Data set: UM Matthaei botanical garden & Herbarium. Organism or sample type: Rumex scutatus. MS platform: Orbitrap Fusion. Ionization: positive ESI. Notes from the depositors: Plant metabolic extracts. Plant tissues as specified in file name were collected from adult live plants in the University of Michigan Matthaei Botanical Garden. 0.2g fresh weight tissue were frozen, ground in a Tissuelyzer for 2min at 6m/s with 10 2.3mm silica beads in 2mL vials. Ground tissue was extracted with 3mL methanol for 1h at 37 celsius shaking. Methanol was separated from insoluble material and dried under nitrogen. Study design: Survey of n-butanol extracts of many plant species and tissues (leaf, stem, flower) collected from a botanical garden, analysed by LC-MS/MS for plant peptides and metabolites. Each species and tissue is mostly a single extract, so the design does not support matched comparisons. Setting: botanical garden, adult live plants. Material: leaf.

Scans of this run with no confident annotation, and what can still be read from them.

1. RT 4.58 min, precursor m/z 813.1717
Big peaks [above 30% of base peak]: 303.0497 [C15H11O7+],129.0547 [C6H9O3+],85.0289 [C4H5O2+],111.0443 [C6H7O2+]
Mid-size peaks [5-30%]: 145.0495 [C6H9O4+],199.0605 [C9H11O5+],127.0390 [C6H7O3+],231.0498 [C9H11O7+],217.0713 [C9H13O6+],263.0744,83.0497 [C5H7O+],249.0597 [C9H13O8+],71.0499 [C4H7O+],89.0237 [C3H5O3+],245.0656 [C10H13O7+],109.0286 [C6H5O2+],69.0341 [C4H5O+],97.0288 [C5H5O2+],347.0609 [C13H15O11+],71.0135 [C3H3O2+],227.0551 [C10H11O6+]
Small peaks [below 5%]: 147.0654 [C6H11O4+],703.9649,448.2591,135.0287,542.6658
Ion C34H37O23+, likely [M+H]+ of C34H36O23; structure open. Class: Flavonoids. Estimated probability 0.74.

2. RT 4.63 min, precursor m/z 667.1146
Big peaks [above 30% of base peak]: 127.0390 [C6H7O3+],347.0599 [C13H15O11+]
Mid-size peaks [5-30%]: 303.0490 [C15H11O7+],109.0288 [C6H5O2+],85.0289 [C4H5O2+],329.0499 [C13H13O10+],231.0495 [C9H11O7+],81.0340 [C5H5O+],145.0498 [C6H9O4+],131.0338 [C5H7O4+],97.0288 [C5H5O2+],335.2452,99.0444 [C5H7O2+],243.0504 [C10H11O7+]
Small peaks [below 5%]: 335.3065,195.0277,69.0342,414.4845,249.0628,126.9611,105.0181,82.9140,285.0587,173.1273,658.2752,527.5902,287.0505,213.0394,549.3373,212.9966,177.0392,82.9186,103.0397
Best ion formula, uncertain: C28H27O19+. Estimated probability 0.51.

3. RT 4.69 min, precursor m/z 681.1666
Big peaks [above 30% of base peak]: 287.0547 [C15H11O6+],85.0289 [C4H5O2+],145.0495 [C6H9O4+],127.0391 [C6H7O3+],71.0498 [C4H7O+],231.0498 [C9H11O7+]
Mid-size peaks [5-30%]: 129.0547 [C6H9O3+],97.0288 [C5H5O2+],249.0603 [C9H13O8+],69.0342 [C4H5O+],159.0286 [C6H7O5+],99.0444 [C5H7O2+]
Small peaks [below 5%]: 109.0287 [C6H5O2+],147.0653 [C6H11O4+],105.0185 [C3H5O4+],57.0343,83.0496,111.0442
Tentatively Kaempferol 3-(6G-malonylneohesperidoside), CC1OC(OC2C(Oc3c(-c4ccc(O)cc4)oc4cc(O)cc(O)c4c3=O)OC(COC(=O)CC(=O)O)C(O)C2O)C(O)C(O)C1O or a related isomer (C30H32O18, [M+H]+). Class: Flavonoids. Estimated probability 0.53.
Possible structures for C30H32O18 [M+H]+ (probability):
  Kaempferol 3-(6G-malonylneohesperidoside), CC1OC(OC2C(Oc3c(-c4ccc(O)cc4)oc4cc(O)cc(O)c4c3=O)OC(COC(=O)CC(=O)O)C(O)C2O)C(O)C(O)C1O: 0.18
  not listed: 0.82

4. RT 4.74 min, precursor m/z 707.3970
Big peaks [above 30% of base peak]: 243.1339 [C11H19N2O4+],171.1127 [C8H15N2O2+],86.0970 [C5H12N+],284.1966 [C14H26N3O3+],295.1653 [C15H23N2O4+],413.2389,136.0759 [C8H10NO+],143.1182 [C7H15N2O+],406.1973 [C20H28N3O6+]
Mid-size peaks [5-30%]: 132.1020 [C6H14NO2+],385.2441,215.1391 [C10H19N2O3+],265.1184 [C13H17N2O4+],576.3035 [C28H42N5O8+],239.1751 [C13H23N2O2+],370.1983 [C17H28N3O6+],477.2333,300.1557 [C13H22N3O5+],289.1536,548.3083 [C27H42N5O7+],424.2062,72.0816 [C4H10N+],293.1133,531.2819 [C27H39N4O7+],537.2889 [C21H41N6O10+],185.1644 [C10H21N2O+],247.1080 [C13H15N2O3+],342.2003,388.1867 [C20H26N3O5+],463.2189 [C22H31N4O7+],328.7760,275.1031,82.9965,213.1596 [C11H21N2O2+],149.8968,201.0862
Tentatively CC(C)CC(N)C(=O)NC(C(=O)NC(CCC(=O)O)C(=O)NC(C)C(=O)NC(CC(C)C)C(=O)NC(Cc1ccc(O)cc1)C(=O)O)C(C)C or a related isomer (C34H54N6O10, [M+H]+). Estimated probability 0.51.

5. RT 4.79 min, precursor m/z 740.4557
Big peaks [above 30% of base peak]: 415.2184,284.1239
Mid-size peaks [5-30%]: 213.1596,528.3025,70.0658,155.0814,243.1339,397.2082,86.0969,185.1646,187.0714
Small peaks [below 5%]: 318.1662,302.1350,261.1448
Fragments with one fitting formula: 86.0969 C5H12N+, 70.0658 C4H8N+.

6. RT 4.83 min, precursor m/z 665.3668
Big peaks [above 30% of base peak]: 245.1284 [C14H17N2O2+],419.2288 [C21H31N4O5+],217.1335 [C13H17N2O+],344.1962 [C19H26N3O3+]
Mid-size peaks [5-30%]: 70.0658 [C4H8N+],219.1506,247.1446 [C14H19N2O2+],120.0809 [C8H10N+],322.1783,491.2661 [C28H35N4O4+]
Small peaks [below 5%]: 419.2843,175.1072,562.3351,316.2021,590.3324,72.0812
Best ion formula, uncertain: C35H49N6O7+. Estimated probability 0.51.

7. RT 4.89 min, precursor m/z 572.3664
Big peaks [above 30% of base peak]: 72.0814 [C4H10N+],328.1864 [C15H26N3O5+],229.1181 [C10H17N2O4+],86.0970 [C5H12N+]
Mid-size peaks [5-30%]: 245.1862 [C12H25N2O3+],213.1600 [C11H21N2O2+],441.2701 [C21H37N4O6+],185.1650 [C10H21N2O+],300.1915 [C14H26N3O4+],335.2682,215.1030 [C9H15N2O4+],201.1235 [C9H17N2O3+],335.2260,413.2780
Small peaks [below 5%]: 344.2539 [C17H34N3O4+],342.2022 [C16H28N3O5+],526.6436,396.2509
Tentatively CCC(C)C(N)C(=O)NC(C(=O)NC(CC(=O)O)C(=O)NC(C(=O)NC(C(=O)O)C(C)CC)C(C)CC)C(C)C or a related isomer (C27H49N5O8, [M+H]+). Class: Carboxylic acids and derivatives. Estimated probability 0.50.

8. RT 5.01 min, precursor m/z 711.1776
Big peaks [above 30% of base peak]: 303.0493 [C15H11O7+],119.0341 [C4H7O4+],85.0290 [C4H5O2+],145.0493 [C6H9O4+],127.0391 [C6H7O3+],245.0649 [C10H13O7+]
Mid-size peaks [5-30%]: 71.0499 [C4H7O+],335.2916,129.0548 [C6H9O3+],101.0239 [C4H5O3+],263.0779,109.0284 [C6H5O2+],99.0446 [C5H7O2+],675.1047,195.9722,57.0342 [C3H5O+],82.9175,408.9121,69.0342 [C4H5O+],125.8710
Tentatively CC1OC(OCC2OC(Oc3c(-c4ccc(O)c(O)c4)oc4cc(O)cc(O)c4c3=O)C(O)C(O)C2O)C(O)C(O)C1OC(=O)CCC(=O)O or a related isomer (C31H34O19, [M+H]+). Class: Flavonoids. Estimated probability 0.51.
Possible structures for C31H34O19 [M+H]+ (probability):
  CC1OC(OCC2OC(Oc3c(-c4ccc(O)c(O)c4)oc4cc(O)cc(O)c4c3=O)C(O)C(O)C2O)C(O)C(O)C1OC(=O)CCC(=O)O: 0.08
  CC(=O)OCC1OC(OCC2OC(Oc3c(-c4ccc(O)c(O)c4)oc4cc(O)cc(O)c4c3=O)C(O)C(O)C2O)C(OC(C)=O)C(O)C1O: 0.05
  COC(=O)CC(=O)OCC1OC(Oc2c(-c3ccc(O)c(O)c3)oc3cc(O)cc(O)c3c2=O)C(OC2OC(C)C(O)C(O)C2O)C(O)C1O (in silico): 0.03
  not listed: 0.84
